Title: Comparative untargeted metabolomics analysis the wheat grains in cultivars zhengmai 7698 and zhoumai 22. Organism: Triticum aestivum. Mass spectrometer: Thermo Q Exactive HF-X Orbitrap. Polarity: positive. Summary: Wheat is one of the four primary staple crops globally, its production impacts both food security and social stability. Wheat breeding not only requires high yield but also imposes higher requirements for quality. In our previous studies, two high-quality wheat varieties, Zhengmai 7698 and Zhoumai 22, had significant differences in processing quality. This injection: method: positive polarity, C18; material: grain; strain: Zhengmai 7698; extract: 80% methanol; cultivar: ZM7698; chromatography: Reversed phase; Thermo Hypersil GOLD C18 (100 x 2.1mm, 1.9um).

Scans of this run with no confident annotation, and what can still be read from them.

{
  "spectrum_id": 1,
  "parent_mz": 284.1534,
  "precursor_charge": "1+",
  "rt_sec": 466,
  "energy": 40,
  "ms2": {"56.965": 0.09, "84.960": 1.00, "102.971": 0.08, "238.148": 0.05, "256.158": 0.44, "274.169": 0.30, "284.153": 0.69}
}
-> Reads as calcium adduct ion (CaC13H26NO3+). Estimated probability 0.69.

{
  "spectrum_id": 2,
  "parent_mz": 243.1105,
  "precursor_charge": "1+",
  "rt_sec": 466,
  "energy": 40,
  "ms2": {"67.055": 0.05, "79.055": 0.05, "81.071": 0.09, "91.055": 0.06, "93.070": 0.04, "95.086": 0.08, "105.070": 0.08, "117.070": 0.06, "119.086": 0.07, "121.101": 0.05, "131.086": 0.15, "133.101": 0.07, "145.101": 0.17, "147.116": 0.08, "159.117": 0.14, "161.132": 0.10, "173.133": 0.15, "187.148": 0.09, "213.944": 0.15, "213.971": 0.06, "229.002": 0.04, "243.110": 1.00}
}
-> Tentatively O=c1cccc2n1CC1CC2CN(CO)C1 (C12H16N2O2, [M+Na]+). Another ion of the same compound would help confirm this. Estimated probability 0.61. The spectrum may be mixed.
Annotated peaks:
67.055 = C5H7+
79.055 = C6H7+
81.071 = C6H9+
91.055 = C7H7+
93.070 = C7H9+
95.086 = C7H11+
105.070 = C8H9+
117.070 = C9H9+
119.086 = C9H11+
121.101 = C9H13+
131.086 = C10H11+
133.101 = C10H13+
145.101 = C11H13+
147.116 = C11H15+
159.117 = C12H15+
243.110 = C12H16N2NaO2+ (precursor)

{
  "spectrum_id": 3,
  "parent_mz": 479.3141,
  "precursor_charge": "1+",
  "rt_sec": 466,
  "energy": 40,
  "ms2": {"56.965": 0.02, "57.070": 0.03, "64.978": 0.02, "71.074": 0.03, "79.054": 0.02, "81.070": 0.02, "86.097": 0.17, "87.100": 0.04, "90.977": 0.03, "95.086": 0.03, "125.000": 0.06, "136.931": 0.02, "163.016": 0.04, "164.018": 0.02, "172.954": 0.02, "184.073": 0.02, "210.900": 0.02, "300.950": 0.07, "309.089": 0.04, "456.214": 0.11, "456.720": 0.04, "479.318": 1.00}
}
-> By mass alone: 95.086 C7H11+, 86.097 C5H12N+, 81.070 C6H9+, 79.054 C6H7+, 57.070 C4H9+.

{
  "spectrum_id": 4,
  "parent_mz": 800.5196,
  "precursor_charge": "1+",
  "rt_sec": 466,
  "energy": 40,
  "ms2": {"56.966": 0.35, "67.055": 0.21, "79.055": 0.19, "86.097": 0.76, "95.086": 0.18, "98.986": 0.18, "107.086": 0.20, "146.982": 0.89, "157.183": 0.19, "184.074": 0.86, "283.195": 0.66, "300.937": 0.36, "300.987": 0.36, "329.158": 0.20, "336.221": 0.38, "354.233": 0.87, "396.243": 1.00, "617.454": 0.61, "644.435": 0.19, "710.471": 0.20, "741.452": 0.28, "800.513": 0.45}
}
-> Tentative composition C44H76NNaO8P+. Class: Glycerophospholipids. Estimated probability 0.74.
Annotated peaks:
67.055 = C5H7+
79.055 = C6H7+
86.097 = C5H12N+
95.086 = C7H11+
107.086 = C8H11+
146.982 = C2H5NaO4P+
800.513 = C44H76NNaO8P+ (precursor)

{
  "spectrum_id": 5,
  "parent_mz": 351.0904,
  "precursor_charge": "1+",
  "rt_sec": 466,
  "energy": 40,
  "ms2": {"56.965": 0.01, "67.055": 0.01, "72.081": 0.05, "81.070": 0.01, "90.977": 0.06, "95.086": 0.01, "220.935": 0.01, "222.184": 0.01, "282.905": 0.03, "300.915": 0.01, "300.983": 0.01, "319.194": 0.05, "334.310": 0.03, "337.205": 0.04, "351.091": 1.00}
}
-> By mass alone: 95.086 C7H11+, 81.070 C6H9+, 72.081 C4H10N+, 67.055 C5H7+.

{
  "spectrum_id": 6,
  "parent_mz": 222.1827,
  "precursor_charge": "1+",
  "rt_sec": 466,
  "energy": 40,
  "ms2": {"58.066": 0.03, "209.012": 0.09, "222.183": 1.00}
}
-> Composition C12H25NNaO+; not identified further. Another ion of the same compound would help confirm this.

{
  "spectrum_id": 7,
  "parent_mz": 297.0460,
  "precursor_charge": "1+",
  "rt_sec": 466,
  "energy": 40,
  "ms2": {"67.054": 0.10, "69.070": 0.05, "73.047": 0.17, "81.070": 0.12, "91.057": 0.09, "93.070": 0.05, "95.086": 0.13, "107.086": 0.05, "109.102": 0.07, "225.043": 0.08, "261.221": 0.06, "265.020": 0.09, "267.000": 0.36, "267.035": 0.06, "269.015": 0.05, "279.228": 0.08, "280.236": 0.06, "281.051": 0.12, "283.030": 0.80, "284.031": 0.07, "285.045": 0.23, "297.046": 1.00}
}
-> Ranked ion formulas (unconfirmed): C13H14ClN2O2S+ (75% of fragment height); C10H17O6S2+ (64% of fragment height). The first would be C13H13ClN2O2S as [M+H]+. Assuming C13H14ClN2O2S+: fragment formulas: 283.030 C12H12ClN2O2S+, 269.015 C11H10ClN2O2S+, 267.035 C12H12ClN2OS+, 267.000 C11H8ClN2O2S+, 265.020 C12H10ClN2OS+, 225.043 C10H10ClN2O2+, 107.086 C8H11+, 95.086 C7H11+, 93.070 C7H9+, 81.070 C6H9+, 69.070 C5H9+, 67.054 C5H7+. The spectrum may be mixed.

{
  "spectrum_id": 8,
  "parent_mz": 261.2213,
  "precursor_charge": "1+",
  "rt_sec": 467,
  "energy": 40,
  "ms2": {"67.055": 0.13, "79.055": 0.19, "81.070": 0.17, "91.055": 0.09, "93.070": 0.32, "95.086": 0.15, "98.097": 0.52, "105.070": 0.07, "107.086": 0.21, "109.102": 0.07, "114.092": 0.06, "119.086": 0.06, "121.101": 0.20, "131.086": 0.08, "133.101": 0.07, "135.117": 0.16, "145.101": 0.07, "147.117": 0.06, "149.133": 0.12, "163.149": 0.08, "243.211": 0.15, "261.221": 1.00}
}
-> Composition C18H29O+; not identified further. Estimated probability 1.00.
Annotated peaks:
67.055 = C5H7+
79.055 = C6H7+
81.070 = C6H9+
91.055 = C7H7+
93.070 = C7H9+
95.086 = C7H11+
105.070 = C8H9+
107.086 = C8H11+
109.102 = C8H13+
119.086 = C9H11+
121.101 = C9H13+
131.086 = C10H11+
133.101 = C10H13+
135.117 = C10H15+
145.101 = C11H13+
147.117 = C11H15+
149.133 = C11H17+
163.149 = C12H19+
243.211 = C18H27+
261.221 = C18H29O+ (precursor)

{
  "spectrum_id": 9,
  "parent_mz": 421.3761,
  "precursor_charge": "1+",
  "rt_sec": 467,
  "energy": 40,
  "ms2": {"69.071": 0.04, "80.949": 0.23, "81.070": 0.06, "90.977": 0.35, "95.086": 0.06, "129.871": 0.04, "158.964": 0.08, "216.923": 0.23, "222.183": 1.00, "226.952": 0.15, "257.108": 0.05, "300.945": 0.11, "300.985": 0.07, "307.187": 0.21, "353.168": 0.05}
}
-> Composition C24H50N2NaO2+; not identified further.

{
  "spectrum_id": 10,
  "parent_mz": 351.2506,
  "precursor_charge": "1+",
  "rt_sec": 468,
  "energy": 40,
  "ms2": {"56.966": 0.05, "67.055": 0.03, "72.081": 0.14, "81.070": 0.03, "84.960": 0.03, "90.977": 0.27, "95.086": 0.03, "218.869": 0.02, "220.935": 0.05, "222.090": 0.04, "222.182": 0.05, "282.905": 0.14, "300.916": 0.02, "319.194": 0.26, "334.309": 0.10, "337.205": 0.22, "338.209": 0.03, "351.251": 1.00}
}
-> Composition C19H36NaO4+; not identified further. Another ion of the same compound would help confirm this. The spectrum may be mixed.

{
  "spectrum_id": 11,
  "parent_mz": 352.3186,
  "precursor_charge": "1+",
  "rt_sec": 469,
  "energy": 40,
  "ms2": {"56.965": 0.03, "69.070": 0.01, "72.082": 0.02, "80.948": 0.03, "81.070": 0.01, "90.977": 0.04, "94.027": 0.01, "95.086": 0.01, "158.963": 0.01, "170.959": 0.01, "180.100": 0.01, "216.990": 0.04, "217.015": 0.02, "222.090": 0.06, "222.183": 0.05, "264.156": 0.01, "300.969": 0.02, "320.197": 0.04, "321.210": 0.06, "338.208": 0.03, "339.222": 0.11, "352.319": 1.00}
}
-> Composition C20H43NNaO2+; not identified further. Another ion of the same compound would help confirm this. The spectrum may be mixed.

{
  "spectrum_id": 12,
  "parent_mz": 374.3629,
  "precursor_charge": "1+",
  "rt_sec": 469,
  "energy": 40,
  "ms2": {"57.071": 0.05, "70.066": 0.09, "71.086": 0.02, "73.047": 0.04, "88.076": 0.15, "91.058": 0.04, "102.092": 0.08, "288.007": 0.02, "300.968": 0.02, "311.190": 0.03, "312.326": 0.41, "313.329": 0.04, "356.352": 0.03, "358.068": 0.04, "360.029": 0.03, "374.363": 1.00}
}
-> [M+H]+ of C22H47NO3; a weak lead is 2-[hexadecyl-[2-(2-hydroxyethoxy)ethyl]amino]ethanol, CCCCCCCCCCCCCCCCN(CCO)CCOCCO or something close to it. Estimated probability 0.58.
Candidates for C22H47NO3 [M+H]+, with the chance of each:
2-[hexadecyl-[2-(2-hydroxyethoxy)ethyl]amino]ethanol, CCCCCCCCCCCCCCCCN(CCO)CCOCCO 58%
something else 42%
Annotated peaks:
57.071 = C4H9+
70.066 = C4H8N+
71.086 = C5H11+
88.076 = C4H10NO+
102.092 = C5H12NO+
312.326 = C20H42NO+
356.352 = C22H46NO2+
374.363 = C22H48NO3+ (precursor)

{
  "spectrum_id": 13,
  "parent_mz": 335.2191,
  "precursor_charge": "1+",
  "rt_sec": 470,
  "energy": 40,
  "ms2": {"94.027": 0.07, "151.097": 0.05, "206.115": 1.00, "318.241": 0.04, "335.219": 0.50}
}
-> Ranked ion formulas (unconfirmed): C15H31N2O6+ (75% of fragment height).

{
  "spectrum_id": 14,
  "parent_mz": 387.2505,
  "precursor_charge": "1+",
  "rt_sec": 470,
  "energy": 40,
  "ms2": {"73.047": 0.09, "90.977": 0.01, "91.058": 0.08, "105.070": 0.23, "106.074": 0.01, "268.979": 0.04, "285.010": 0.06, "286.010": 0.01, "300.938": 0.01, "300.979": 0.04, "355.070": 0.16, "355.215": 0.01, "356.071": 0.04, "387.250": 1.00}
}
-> Composition C22H36NaO4+; not identified further. Another ion of the same compound would help confirm this.

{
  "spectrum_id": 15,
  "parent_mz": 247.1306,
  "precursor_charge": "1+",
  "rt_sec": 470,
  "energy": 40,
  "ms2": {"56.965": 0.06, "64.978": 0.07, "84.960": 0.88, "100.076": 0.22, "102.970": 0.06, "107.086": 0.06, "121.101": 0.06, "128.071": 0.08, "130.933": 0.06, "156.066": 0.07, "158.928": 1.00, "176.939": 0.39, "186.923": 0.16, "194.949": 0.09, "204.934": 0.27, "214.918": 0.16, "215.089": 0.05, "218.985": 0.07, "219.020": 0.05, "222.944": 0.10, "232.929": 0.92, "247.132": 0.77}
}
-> Tentative composition C11H15N6O+. The call may need more than this one scan. Some main peaks are unassigned, so the spectrum may be mixed. The spectrum may be mixed.

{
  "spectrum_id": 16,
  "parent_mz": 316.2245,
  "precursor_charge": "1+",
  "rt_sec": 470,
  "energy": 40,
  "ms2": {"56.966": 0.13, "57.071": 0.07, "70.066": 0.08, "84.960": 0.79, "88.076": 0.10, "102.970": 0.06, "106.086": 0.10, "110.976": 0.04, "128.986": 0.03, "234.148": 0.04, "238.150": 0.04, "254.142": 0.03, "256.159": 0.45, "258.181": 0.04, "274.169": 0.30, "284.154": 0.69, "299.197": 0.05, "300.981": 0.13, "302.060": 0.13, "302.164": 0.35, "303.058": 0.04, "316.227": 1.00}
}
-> Composition C18H31NNaO2+; not identified further. Another ion of the same compound would help confirm this. The spectrum may be mixed.

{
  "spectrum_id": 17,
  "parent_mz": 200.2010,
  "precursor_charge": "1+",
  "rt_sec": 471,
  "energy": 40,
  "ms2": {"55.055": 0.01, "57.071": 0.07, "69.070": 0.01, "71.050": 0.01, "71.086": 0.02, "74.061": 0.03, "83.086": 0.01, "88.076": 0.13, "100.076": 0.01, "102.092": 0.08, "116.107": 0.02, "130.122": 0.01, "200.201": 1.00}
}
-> Likely Dodecanamide, CCCCCCCCCCCC(N)=O or a close isomer (C12H25NO, [M+H]+). Class: Fatty Acyls. Estimated probability 0.76.
Candidates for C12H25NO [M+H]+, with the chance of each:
Dodecanamide, CCCCCCCCCCCC(N)=O 76%
something else 24%
Annotated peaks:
55.055 = C4H7+
57.071 = C4H9+
69.070 = C5H9+
71.050 = C4H7O+
71.086 = C5H11+
74.061 = C3H8NO+
83.086 = C6H11+
88.076 = C4H10NO+
100.076 = C5H10NO+
102.092 = C5H12NO+
116.107 = C6H14NO+
130.122 = C7H16NO+
200.201 = C12H26NO+ (precursor)

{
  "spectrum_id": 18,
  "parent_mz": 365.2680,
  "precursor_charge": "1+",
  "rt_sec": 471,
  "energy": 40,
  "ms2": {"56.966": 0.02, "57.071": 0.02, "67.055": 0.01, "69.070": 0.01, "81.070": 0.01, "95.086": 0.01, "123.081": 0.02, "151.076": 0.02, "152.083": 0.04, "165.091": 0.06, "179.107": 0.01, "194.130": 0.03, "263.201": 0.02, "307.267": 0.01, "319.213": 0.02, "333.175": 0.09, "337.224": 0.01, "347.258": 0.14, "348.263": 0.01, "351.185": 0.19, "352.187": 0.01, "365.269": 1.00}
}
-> Tentative composition C22H37O4+. The call may need more than this one scan.

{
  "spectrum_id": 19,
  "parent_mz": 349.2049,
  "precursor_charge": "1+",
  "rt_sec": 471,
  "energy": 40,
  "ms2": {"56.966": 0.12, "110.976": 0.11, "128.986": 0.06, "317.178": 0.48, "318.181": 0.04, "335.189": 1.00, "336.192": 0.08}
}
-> Ranked ion formulas (unconfirmed): C17H33O5S+ (55% of fragment height).

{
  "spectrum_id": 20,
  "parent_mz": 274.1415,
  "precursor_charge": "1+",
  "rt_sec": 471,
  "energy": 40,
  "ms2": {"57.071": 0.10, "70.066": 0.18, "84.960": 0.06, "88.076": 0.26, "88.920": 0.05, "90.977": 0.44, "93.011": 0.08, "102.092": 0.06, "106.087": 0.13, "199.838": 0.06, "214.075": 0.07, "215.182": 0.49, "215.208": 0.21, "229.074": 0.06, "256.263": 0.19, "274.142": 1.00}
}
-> By mass alone: 106.087 C4H12NO2+, 102.092 C5H12NO+, 88.076 C4H10NO+, 70.066 C4H8N+, 57.071 C4H9+. Possible markers: 70.066 (proline immonium).

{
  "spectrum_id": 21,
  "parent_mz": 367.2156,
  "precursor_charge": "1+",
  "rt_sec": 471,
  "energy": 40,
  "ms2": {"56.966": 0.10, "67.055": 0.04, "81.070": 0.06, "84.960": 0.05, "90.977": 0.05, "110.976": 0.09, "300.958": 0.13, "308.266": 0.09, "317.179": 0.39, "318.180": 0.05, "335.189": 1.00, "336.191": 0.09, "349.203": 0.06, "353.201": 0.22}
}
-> Losses from the precursor: CH4O to 335.189. Ranked ion formulas (unconfirmed): C17H35O6S+ (56% of fragment height). The first would be C17H34O6S as [M+H]+. Assuming C17H35O6S+: assigned ions: 353.201 C16H33O6S+, 335.189 C16H31O5S+, 317.179 C16H29O4S+, 110.976 CH3O4S+, 81.070 C6H9+, 67.055 C5H7+.

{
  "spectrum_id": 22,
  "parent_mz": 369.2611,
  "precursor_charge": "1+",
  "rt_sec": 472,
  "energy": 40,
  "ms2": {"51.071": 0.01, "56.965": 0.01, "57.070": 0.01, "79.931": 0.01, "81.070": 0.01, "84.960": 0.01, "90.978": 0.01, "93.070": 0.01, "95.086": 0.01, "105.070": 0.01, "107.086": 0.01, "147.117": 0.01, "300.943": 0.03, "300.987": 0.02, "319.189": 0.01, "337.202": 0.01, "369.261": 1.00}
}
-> By mass alone: 147.117 C11H15+, 107.086 C8H11+, 105.070 C8H9+, 95.086 C7H11+, 93.070 C7H9+, 81.070 C6H9+, 57.070 C4H9+.
